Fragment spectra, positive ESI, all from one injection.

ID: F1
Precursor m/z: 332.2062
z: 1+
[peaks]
m/z: 105.033, rel: 9, annotation: C7H5O+;
m/z: 137.060, rel: 43, annotation: C8H9O2+ (loss of C8H21NO4);
m/z: 139.039, rel: 3;
m/z: 149.060, rel: 100, annotation: C9H9O2+ (loss of C7H21NO4);
m/z: 150.063, rel: 6;
m/z: 167.070, rel: 53, annotation: C9H11O3+ (loss of C7H19NO3);
m/z: 271.097, rel: 2;
m/z: 288.098, rel: 5;
m/z: 308.900, rel: 3
END
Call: C16H30NO6+; most likely C16H26O6 as [M+NH4]+. No structure assigned. A better scan would help confirm this. Estimated probability 0.72. RT 1.1 min.

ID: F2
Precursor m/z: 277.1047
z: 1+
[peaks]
m/z: 57.070, rel: 4, annotation: C4H9+;
m/z: 71.085, rel: 4, annotation: C5H11+;
m/z: 99.044, rel: 7, annotation: C5H7O2+ (loss of C8H11NaO3);
m/z: 99.080, rel: 8, annotation: C6H11O+ (loss of C7H7NaO4);
m/z: 113.963, rel: 4;
m/z: 115.964, rel: 11;
m/z: 131.974, rel: 9;
m/z: 135.043, rel: 13, annotation: C8H7O2+ (loss of C5H11NaO3);
m/z: 142.077, rel: 9, annotation: C11H10+•;
m/z: 201.922, rel: 4;
m/z: 213.922, rel: 22;
m/z: 253.880, rel: 11;
m/z: 254.909, rel: 11;
m/z: 277.103, rel: 100, annotation: precursor
END
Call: C13H18NaO5+; most likely C13H18O5 as [M+Na]+. No structure assigned. A better scan would help confirm this. Estimated probability 0.71. RT 1.3 min.

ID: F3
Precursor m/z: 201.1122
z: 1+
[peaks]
m/z: 81.070, rel: 49, annotation: C6H9+ (loss of C4H8O4);
m/z: 95.085, rel: 61, annotation: C7H11+ (loss of C3H6O4);
m/z: 97.065, rel: 42, annotation: C6H9O+ (loss of C4H8O3);
m/z: 99.044, rel: 96, annotation: C5H7O2+ (loss of C5H10O2);
m/z: 123.080, rel: 60, annotation: C8H11O+ (loss of C2H6O3);
m/z: 131.974, rel: 100;
m/z: 137.096, rel: 63, annotation: C9H13O+ (loss of CH2O2 + H2O);
m/z: 141.091, rel: 49, annotation: C8H13O2+ (loss of C2H4O2);
m/z: 149.985, rel: 62;
m/z: 155.107, rel: 48, annotation: C9H15O2+ (loss of CH2O2);
m/z: 159.969, rel: 68;
m/z: 165.091, rel: 69, annotation: C10H13O2+ (loss of 2 H2O);
m/z: 177.980, rel: 77;
m/z: 183.102, rel: 99, annotation: C10H15O3+ (loss of H2O)
END
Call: Tentative composition C10H17O4+. Estimated probability 0.81. RT 1.3 min.

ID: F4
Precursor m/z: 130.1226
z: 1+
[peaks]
m/z: 56.050, rel: 11, annotation: C3H6N+ (loss of C4H10O);
m/z: 57.070, rel: 46, annotation: C4H9+ (loss of C3H7NO);
m/z: 67.054, rel: 16, annotation: C5H7+ (loss of C2H9NO);
m/z: 69.070, rel: 23, annotation: C5H9+ (loss of C2H7NO);
m/z: 71.049, rel: 23, annotation: C4H7O+ (loss of C3H9N);
m/z: 74.096, rel: 64, annotation: C4H12N+ (loss of C3H4O);
m/z: 84.044, rel: 97;
m/z: 84.081, rel: 18, annotation: C5H10N+ (loss of C2H6O);
m/z: 85.028, rel: 10;
m/z: 95.085, rel: 71, annotation: C7H11+ (loss of H2O + NH3);
m/z: 97.007, rel: 100;
m/z: 103.054, rel: 24;
m/z: 120.023, rel: 32;
m/z: 130.122, rel: 82, annotation: precursor
END
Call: The ion is C7H16NO+. Estimated probability 0.99. RT 1.2 min.

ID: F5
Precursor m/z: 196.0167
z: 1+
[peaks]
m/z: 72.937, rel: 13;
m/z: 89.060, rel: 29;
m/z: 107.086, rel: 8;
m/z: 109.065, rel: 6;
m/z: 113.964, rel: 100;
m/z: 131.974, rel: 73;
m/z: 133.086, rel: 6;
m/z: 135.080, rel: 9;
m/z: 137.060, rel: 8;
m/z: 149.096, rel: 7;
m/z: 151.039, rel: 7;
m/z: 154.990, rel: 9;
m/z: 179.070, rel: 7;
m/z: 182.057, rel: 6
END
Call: Likely iron adduct ion: FeC6H10N3O+. Estimated probability 0.73. RT 1.2 min.

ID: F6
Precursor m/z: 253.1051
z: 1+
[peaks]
m/z: 81.070, rel: 6, annotation: C6H9+ (loss of C5H9NaO5);
m/z: 85.065, rel: 5, annotation: C5H9O+ (loss of C6H9NaO4);
m/z: 95.049, rel: 10, annotation: C6H7O+ (loss of C5H11NaO4);
m/z: 95.085, rel: 6, annotation: C7H11+ (loss of C4H7NaO5);
m/z: 99.044, rel: 8, annotation: C5H7O2+ (loss of C6H11NaO3);
m/z: 109.065, rel: 6, annotation: C7H9O+ (loss of C4H9NaO4);
m/z: 109.101, rel: 5, annotation: C8H13+ (loss of C3H5NaO5);
m/z: 125.060, rel: 5, annotation: C7H9O2+ (loss of C4H9NaO3);
m/z: 137.060, rel: 5, annotation: C8H9O2+ (loss of C3H9NaO3);
m/z: 193.086, rel: 7, annotation: C11H13O3+ (loss of H5NaO2);
m/z: 207.101, rel: 5;
m/z: 235.096, rel: 13;
m/z: 235.133, rel: 9;
m/z: 253.105, rel: 100, annotation: precursor
END
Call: Tentative composition C11H18NaO5+. Another ion of the same compound would help confirm this. Estimated probability 0.80. RT 1.2 min.

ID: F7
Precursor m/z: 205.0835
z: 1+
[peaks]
m/z: 60.045, rel: 10;
m/z: 81.070, rel: 10, annotation: C6H9+ (loss of C4H5NaO3);
m/z: 95.085, rel: 10, annotation: C7H11+ (loss of C3H3NaO3);
m/z: 123.080, rel: 55, annotation: C8H11O+ (loss of C2H3NaO2);
m/z: 139.982, rel: 9;
m/z: 140.982, rel: 7;
m/z: 141.091, rel: 11, annotation: C8H13O2+ (loss of C2HNaO);
m/z: 141.978, rel: 10;
m/z: 147.041, rel: 63, annotation: C7H8NaO2+ (loss of C3H6O);
m/z: 149.023, rel: 11;
m/z: 151.075, rel: 33, annotation: C9H11O2+ (loss of CH3NaO);
m/z: 169.086, rel: 20, annotation: C9H13O3+ (loss of CHNa);
m/z: 187.096, rel: 16;
m/z: 205.083, rel: 100, annotation: precursor
END
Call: Tentative composition C10H14NaO3+. Estimated probability 0.59. RT 1.2 min.

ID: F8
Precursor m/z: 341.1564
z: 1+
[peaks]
m/z: 87.044, rel: 1, annotation: C4H7O2+;
m/z: 99.043, rel: 1, annotation: C5H7O2+;
m/z: 103.039, rel: 1, annotation: C4H7O3+;
m/z: 111.080, rel: 1, annotation: C7H11O+;
m/z: 208.108, rel: 2, annotation: C12H16O3+•;
m/z: 283.115, rel: 2, annotation: C12H20NaO6+ (loss of C3H6O);
m/z: 309.129, rel: 1;
m/z: 323.146, rel: 15, annotation: C15H24NaO6+ (loss of H2O);
m/z: 341.156, rel: 100, annotation: precursor
END
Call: Tentative composition C15H26NaO7+. Estimated probability 0.68. RT 1.2 min.
Candidates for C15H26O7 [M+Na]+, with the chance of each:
- 0.12 COC1OC(CCC2CC3OC(C)(C)OC3O2)C(O)CC1O
- 0.88 other

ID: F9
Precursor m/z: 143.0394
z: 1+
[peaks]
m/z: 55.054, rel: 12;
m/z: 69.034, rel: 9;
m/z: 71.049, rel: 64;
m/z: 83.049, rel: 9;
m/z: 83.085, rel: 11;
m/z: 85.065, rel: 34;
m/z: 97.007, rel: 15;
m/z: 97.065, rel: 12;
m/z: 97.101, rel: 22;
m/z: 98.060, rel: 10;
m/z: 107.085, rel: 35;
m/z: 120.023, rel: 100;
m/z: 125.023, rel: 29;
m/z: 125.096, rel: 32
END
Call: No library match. No confident formula. Small ions: 98.060 C5H8NO+, 97.065 C6H9O+, 83.049 C5H7O+, 71.049 C4H7O+, 69.034 C4H5O+. RT 1.2 min.

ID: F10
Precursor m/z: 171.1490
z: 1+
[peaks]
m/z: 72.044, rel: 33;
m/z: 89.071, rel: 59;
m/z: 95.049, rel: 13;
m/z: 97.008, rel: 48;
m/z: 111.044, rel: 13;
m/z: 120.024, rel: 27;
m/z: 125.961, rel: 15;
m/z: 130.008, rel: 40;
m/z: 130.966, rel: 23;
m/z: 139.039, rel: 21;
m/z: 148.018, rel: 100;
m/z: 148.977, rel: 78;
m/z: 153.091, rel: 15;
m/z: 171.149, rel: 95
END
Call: The ion is C9H19N2O+. A better scan would help confirm this. Some main peaks are unassigned, so the spectrum may be mixed. RT 1.3 min.

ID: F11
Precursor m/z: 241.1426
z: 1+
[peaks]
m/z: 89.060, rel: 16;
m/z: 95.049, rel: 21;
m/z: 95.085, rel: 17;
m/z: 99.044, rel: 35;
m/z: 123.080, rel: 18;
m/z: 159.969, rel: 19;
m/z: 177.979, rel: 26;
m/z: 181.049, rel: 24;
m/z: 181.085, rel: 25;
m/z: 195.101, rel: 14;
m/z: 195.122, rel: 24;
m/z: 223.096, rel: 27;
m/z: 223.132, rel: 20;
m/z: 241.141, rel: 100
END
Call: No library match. No confident formula. Mass differences fit H2O to 223.132, C2H6O to 195.101, C6H10O4 to 95.085. Small ions: 123.080 C8H11O+, 99.044 C5H7O2+, 95.085 C7H11+, 95.049 C6H7O+, 89.060 C4H9O2+. Possible markers: 89.060 (polyethylene glycol unit). RT 1.2 min.

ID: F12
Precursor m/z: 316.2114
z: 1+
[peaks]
m/z: 62.060, rel: 2;
m/z: 81.070, rel: 2, annotation: C6H9+;
m/z: 84.081, rel: 2, annotation: C5H10N+;
m/z: 85.065, rel: 3, annotation: C5H9O+;
m/z: 102.091, rel: 32, annotation: C5H12NO+;
m/z: 115.039, rel: 3, annotation: C5H7O3+;
m/z: 123.117, rel: 9, annotation: C9H15+ (loss of C7H15NO5);
m/z: 149.059, rel: 3, annotation: C9H9O2+ (loss of C7H21NO3);
m/z: 150.063, rel: 3;
m/z: 159.065, rel: 10, annotation: C7H11O4+ (loss of C9H19NO);
m/z: 176.091, rel: 15, annotation: C7H14NO4+ (loss of C9H16O);
m/z: 216.123, rel: 53, annotation: C10H18NO4+ (loss of C6H12O);
m/z: 217.126, rel: 3;
m/z: 316.211, rel: 100, annotation: precursor
END
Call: [M+H]+ of C16H29NO5; best candidate, uncertain: COC(=O)CCC(=O)OCCN1C(C)(C)CC(O)CC1(C)C. Estimated probability 0.64. RT 1.2 min.
Candidates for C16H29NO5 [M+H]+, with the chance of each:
- 0.64 COC(=O)CCC(=O)OCCN1C(C)(C)CC(O)CC1(C)C
- 0.06 C=C(CC(=O)OC)OOCCN1C(C)(C)CC(O)CC1(C)C
- 0.03 COC(=O)CCC(=O)OCCN1C(C)(C)CCC(O)C1(C)C
- 0.27 other

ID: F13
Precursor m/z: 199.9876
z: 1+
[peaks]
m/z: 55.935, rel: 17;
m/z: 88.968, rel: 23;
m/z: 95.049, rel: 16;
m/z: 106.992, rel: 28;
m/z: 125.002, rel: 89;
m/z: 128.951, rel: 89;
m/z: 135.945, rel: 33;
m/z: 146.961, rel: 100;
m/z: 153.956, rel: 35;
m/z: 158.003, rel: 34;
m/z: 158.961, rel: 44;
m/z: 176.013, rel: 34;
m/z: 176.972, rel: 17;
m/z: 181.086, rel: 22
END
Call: Likely iron adduct ion: FeC5H8N2O3+. Estimated probability 0.95. RT 1.4 min.

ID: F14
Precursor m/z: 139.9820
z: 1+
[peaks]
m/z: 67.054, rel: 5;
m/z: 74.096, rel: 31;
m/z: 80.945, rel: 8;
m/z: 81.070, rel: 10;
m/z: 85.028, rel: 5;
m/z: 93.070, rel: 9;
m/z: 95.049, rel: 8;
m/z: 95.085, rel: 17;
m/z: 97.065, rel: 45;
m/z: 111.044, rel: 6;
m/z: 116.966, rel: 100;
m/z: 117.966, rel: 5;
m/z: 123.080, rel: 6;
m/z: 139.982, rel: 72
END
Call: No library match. No confident formula. RT 1.2 min.

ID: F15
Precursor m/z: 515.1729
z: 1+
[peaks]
m/z: 109.899, rel: 2;
m/z: 124.127, rel: 2;
m/z: 127.036, rel: 2, annotation: C4H8NaO3+;
m/z: 140.068, rel: 3;
m/z: 151.183, rel: 2;
m/z: 220.070, rel: 8, annotation: C10H13NaO4+•;
m/z: 221.078, rel: 3, annotation: C10H14NaO4+;
m/z: 222.842, rel: 2;
m/z: 293.953, rel: 2;
m/z: 317.083, rel: 21, annotation: C11H18NaO9+ (loss of C10H14O4);
m/z: 319.080, rel: 2;
m/z: 383.130, rel: 8, annotation: C16H24NaO9+ (loss of C5H8O4);
m/z: 515.174, rel: 100, annotation: precursor
END
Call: C21H32NaO13+; most likely C21H32O13 as [M+Na]+. No structure assigned. A better scan would help confirm this. Estimated probability 0.78. RT 1.2 min.

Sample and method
Source given for the study: built environment
Mass spectrometer: Q Exactive
This injection: surface location: buildingMap; extract: 50% ethanol; setting: office building; method: C18 positive ESI Q Exactive Plus; material: metal surface swab
Project: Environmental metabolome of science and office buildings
